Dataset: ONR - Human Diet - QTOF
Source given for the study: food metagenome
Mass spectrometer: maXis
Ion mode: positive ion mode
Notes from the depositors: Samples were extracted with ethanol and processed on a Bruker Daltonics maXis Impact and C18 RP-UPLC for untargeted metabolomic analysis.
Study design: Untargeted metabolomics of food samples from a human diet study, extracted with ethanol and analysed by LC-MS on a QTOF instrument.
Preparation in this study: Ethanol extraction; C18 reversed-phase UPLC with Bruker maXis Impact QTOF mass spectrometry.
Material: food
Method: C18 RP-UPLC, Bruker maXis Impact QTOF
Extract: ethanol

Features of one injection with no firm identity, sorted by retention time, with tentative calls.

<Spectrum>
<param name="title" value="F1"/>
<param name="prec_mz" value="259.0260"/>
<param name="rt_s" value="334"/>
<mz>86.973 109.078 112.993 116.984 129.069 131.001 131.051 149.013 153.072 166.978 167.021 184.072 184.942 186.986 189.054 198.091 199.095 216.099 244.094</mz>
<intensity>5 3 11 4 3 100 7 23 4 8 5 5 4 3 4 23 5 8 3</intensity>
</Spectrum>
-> Reads as metal adduct ion. (p = 0.82)

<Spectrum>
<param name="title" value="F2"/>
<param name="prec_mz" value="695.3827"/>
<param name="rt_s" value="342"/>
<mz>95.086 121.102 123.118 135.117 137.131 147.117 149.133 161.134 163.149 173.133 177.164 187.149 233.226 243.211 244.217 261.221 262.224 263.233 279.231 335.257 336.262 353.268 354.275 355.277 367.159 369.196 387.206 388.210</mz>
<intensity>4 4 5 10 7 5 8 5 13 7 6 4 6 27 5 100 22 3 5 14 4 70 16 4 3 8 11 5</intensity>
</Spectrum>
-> Best ion formula, uncertain: C33H59O15+. (p = 0.55).
Peak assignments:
m/z 95.086 C7H11+
m/z 135.117 C10H15+
m/z 147.117 C11H15+
m/z 149.133 C11H17+
m/z 163.149 C12H19+
m/z 173.133 C13H17+
m/z 177.164 C13H21+
m/z 187.149 C14H19+
m/z 233.226 C17H29+
m/z 243.211 C18H27+
m/z 261.221 C18H29O+
m/z 279.231 C18H31O2+
m/z 335.257 C21H35O3+
m/z 353.268 C21H37O4+

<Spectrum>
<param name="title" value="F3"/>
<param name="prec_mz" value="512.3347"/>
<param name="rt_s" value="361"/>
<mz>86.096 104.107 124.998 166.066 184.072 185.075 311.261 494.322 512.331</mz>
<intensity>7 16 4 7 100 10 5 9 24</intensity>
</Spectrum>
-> A weak lead: LPC 16:0;O, C24H50NO8P, [M+H]+. (p = 0.97).
Peak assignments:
m/z 86.096 C5H12N+
m/z 104.107 C5H14NO+
m/z 166.066 C12H8N+
m/z 184.072 C5H15NO4P+
m/z 494.322 C24H49NO7P+ (H2O lost)
m/z 512.331 C24H51NO8P+ precursor

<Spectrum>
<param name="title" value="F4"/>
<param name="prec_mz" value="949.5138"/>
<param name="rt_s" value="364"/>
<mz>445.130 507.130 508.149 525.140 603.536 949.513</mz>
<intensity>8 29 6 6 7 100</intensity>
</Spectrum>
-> Likely CC1OC(OC2C(OC3C(OC4CCC5(C)C(CCC6(C)C5CC=C5C7CC(C)(C)CC(O)C7(C)CCC56C)C4(C)C)OC(C(=O)O)C(O)C3O)OC(CO)C(O)C2O)C(O)C(O)C1O or a close isomer (C48H78O17, [M+Na]+). (p = 0.78).
Peak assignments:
m/z 445.130 C17H26NaO12+
m/z 525.140 C18H30NaO16+
m/z 603.536 C39H71O4+
m/z 949.513 C48H78NaO17+ precursor
Ranked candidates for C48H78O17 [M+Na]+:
0.35 CC1OC(OC2C(OC3C(OC4CCC5(C)C(CCC6(C)C5CC=C5C7CC(C)(C)CC(O)C7(C)CCC56C)C4(C)C)OC(C(=O)O)C(O)C3O)OC(CO)C(O)C2O)C(O)C(O)C1O
0.05 CC1OC(OC2C(OC3C(OC4CCC5(C)C(CCC6(C)C5C=CC5C7CC(C)(C)CC(O)C7(C)CCC56C)C4(C)C)OC(C(=O)O)C(O)C3O)OC(CO)C(O)C2O)C(O)C(O)C1O
0.60 other

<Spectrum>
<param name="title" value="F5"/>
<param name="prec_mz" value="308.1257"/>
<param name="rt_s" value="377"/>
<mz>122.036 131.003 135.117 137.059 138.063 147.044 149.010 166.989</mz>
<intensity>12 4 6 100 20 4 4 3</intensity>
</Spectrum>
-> [M+Na]+ of C17H19NO3, probably Piperine, O=C(C=CC=Cc1ccc2c(c1)OCO2)N1CCCCC1. Class: Benzodioxoles. This ion alone may not settle the call. (p = 0.83).
Peak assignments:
m/z 122.036 C7H6O2+•
m/z 135.117 C10H15+
m/z 137.059 C8H9O2+
m/z 147.044 C9H7O2+ from *C=Cc1ccc2c(c1)OCO2

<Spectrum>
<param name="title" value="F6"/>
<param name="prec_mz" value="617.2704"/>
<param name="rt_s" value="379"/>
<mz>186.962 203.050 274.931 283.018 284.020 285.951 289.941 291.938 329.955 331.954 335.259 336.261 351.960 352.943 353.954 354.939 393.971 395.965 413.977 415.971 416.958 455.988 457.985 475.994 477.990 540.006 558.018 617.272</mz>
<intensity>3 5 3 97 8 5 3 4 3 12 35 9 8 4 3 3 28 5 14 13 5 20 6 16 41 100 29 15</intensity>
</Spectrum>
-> Composition C27H47NaO12P+; not identified further. Much of the strong signal is not assigned to this ion.

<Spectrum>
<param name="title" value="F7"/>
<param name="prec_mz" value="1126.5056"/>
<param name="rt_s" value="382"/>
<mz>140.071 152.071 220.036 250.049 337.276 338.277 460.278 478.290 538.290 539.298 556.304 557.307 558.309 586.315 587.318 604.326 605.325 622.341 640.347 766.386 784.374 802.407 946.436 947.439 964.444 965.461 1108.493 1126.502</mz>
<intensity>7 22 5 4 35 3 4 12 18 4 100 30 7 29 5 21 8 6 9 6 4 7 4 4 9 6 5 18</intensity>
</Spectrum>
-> By mass alone: 152.071 C8H10NO2+, 140.071 C7H10NO2+.

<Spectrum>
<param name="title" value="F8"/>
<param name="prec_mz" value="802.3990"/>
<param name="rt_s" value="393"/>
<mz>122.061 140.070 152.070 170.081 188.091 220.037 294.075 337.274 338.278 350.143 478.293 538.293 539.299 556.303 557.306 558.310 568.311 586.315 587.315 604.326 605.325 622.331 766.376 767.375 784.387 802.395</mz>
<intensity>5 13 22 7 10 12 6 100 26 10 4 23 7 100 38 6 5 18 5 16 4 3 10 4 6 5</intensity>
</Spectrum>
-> Neutral losses: 2 H2O to 766.376. By mass alone: 170.081 C8H12NO3+, 152.070 C8H10NO2+, 140.070 C7H10NO2+.

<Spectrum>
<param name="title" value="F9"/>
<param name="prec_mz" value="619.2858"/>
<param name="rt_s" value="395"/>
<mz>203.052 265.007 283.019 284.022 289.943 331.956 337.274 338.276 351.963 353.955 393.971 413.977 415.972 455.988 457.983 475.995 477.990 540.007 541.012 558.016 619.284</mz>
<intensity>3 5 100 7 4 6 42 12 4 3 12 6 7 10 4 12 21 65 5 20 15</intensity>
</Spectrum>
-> Likely the lipid LPI 18:2 (C27H49O12P, [M+Na]+). (p = 0.80).
Peak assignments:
m/z 265.007 C6H11NaO8P+
m/z 283.019 C6H13NaO9P+
m/z 337.274 C21H37O3+
m/z 619.284 C27H49NaO12P+ precursor

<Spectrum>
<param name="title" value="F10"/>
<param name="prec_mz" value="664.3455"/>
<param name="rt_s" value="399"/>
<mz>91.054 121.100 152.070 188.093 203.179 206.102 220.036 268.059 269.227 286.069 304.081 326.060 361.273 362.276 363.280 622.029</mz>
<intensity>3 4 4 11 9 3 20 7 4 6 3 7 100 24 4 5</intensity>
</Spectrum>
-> Ion C31H55NO12P+, likely [M+H]+ of C31H54NO12P; structure open. (p = 0.87).
Peak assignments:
m/z 152.070 C8H10NO2+
m/z 203.179 C15H23+
m/z 220.036 C7H11NO5P+
m/z 268.059 C15H10NO4+
m/z 269.227 C20H29+
m/z 286.069 C8H17NO8P+
m/z 361.273 C23H37O3+
Ranked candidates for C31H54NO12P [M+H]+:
0.15 CCCCCC=CCC=CCC=CCC=CCCCC(=O)OC(CO)COP(=O)(O)OCCNCC1(O)OCC(O)C(O)C1O (in silico)
0.06 CCCCCC=CCC=CCC=CCC=CCCCC(=O)OCC(O)COP(=O)(O)OCCNCC1(O)OCC(O)C(O)C1O (in silico)
0.79 other

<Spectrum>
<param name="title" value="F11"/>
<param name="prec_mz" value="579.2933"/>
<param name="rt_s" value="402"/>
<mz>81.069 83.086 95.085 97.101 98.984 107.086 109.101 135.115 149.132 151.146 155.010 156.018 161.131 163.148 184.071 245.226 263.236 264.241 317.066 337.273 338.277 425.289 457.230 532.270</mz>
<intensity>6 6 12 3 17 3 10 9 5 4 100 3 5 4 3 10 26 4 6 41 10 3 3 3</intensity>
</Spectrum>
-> Best ion formula, uncertain: C27H48O11P+. Class: Glycerophospholipids. (p = 0.80).
Peak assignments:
m/z 81.069 C6H9+
m/z 83.086 C6H11+
m/z 95.085 C7H11+
m/z 98.984 H4O4P+
m/z 109.101 C8H13+
m/z 149.132 C11H17+
m/z 155.010 C3H8O5P+
m/z 163.148 C12H19+
m/z 245.226 C18H29+
m/z 263.236 C18H31O+
m/z 317.066 C16H13O7+
m/z 337.273 C21H37O3+

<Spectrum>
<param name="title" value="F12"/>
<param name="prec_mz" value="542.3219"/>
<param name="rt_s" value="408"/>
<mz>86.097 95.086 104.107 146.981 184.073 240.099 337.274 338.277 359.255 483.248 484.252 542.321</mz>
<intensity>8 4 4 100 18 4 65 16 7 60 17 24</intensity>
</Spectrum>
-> Ion C26H50NNaO7P+, likely [M+Na]+ of C26H50NO7P; structure open. Class: Glycerophospholipids. (p = 1.00).
Peak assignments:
m/z 86.097 C5H12N+
m/z 146.981 C2H5NaO4P+
m/z 337.274 C21H37O3+
m/z 359.255 C21H36NaO3+
m/z 483.248 C23H41NaO7P+ (C3H9N lost)
m/z 542.321 C26H50NNaO7P+ precursor

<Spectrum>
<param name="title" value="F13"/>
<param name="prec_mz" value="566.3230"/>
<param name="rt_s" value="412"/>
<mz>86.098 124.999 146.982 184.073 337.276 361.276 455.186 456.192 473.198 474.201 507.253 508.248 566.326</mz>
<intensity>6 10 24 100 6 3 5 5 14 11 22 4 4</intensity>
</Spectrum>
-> Composition C28H50NNaO7P+; not identified further. A better scan would help confirm this. (p = 0.94).
Peak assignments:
m/z 146.982 C2H5NaO4P+
m/z 566.326 C28H50NNaO7P+ precursor

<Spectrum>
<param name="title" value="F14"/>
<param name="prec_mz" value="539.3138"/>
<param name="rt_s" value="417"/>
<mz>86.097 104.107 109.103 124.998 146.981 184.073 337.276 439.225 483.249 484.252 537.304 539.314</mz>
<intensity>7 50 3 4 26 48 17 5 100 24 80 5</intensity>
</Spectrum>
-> Neutral losses: C4H8 to 483.249. By mass alone: 104.107 C5H14NO+, 86.097 C5H12N+. Commonly read as 104.107 (choline), though other structures fit.

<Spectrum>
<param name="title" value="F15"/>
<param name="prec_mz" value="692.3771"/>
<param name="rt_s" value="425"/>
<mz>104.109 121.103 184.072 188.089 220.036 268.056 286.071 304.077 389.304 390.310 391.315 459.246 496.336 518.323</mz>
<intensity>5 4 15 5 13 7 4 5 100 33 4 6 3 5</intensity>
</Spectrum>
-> Ion C33H59NO12P+, likely [M+H]+ of C33H58NO12P; structure open. (p = 0.76).
Peak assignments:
m/z 220.036 C7H11NO5P+
m/z 389.304 C25H41O3+
m/z 518.323 C26H49NO7P+
Ranked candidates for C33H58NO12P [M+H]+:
0.11 CCCCCC=CCC=CCC=CCC=CCCCCCC(=O)OC(CO)COP(=O)(O)OCCNCC1(O)OCC(O)C(O)C1O (in silico)
0.03 CCCCCC=CCC=CCC=CCC=CCCCCCC(=O)OCC(O)COP(=O)(O)OCCNCC1(O)OCC(O)C(O)C1O (in silico)
0.86 other

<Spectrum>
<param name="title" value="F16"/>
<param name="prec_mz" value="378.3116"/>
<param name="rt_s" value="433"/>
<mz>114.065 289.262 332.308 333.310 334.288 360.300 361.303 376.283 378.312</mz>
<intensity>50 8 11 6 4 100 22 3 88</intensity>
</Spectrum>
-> Ranked ion formulas (unconfirmed): C22H40N3O2+ 0.71. If right, neutral C22H39N3O2, [M+H]+. Under C22H40N3O2+: peaks explained: 360.300 C22H38N3O+, 114.065 C4H8N3O+. Neutral losses: H2O to 360.300.

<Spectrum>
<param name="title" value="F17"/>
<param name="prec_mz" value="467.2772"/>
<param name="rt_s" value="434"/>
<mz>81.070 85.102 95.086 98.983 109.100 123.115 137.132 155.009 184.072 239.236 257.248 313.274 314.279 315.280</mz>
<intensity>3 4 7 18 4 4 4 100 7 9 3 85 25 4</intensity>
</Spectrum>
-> Composition C22H44O8P+; not identified further.

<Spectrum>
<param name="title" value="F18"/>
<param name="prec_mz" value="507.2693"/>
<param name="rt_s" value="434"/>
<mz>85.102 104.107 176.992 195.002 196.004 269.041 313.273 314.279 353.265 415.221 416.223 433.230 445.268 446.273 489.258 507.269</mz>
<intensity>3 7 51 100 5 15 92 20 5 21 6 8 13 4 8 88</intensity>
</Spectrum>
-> Likely the lipid LPG 16:0 (C22H45O9P, [M+Na]+). (p = 0.83).
Peak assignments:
m/z 176.992 C3H7NaO5P+
m/z 195.002 C3H9NaO6P+
m/z 313.273 C19H37O3+
m/z 353.265 C19H38NaO4+
m/z 415.221 C19H37NaO6P+ (C3H8O3 lost)
m/z 445.268 C21H43NaO6P+ (CH2O3 lost)
m/z 489.258 C22H43NaO8P+ (H2O lost)
m/z 507.269 C22H45NaO9P+ precursor

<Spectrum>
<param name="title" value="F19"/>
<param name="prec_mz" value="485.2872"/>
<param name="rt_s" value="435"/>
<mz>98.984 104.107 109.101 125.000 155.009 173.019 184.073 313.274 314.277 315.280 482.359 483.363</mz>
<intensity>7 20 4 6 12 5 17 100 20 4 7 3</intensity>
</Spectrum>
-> Likely the lipid LPG 16:0 (C22H45O9P, [M+H]+). (p = 0.78).
Peak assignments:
m/z 98.984 H4O4P+
m/z 125.000 C2H6O4P+
m/z 155.009 C3H8O5P+
m/z 184.073 C9H12O4+•
m/z 313.274 C19H37O3+
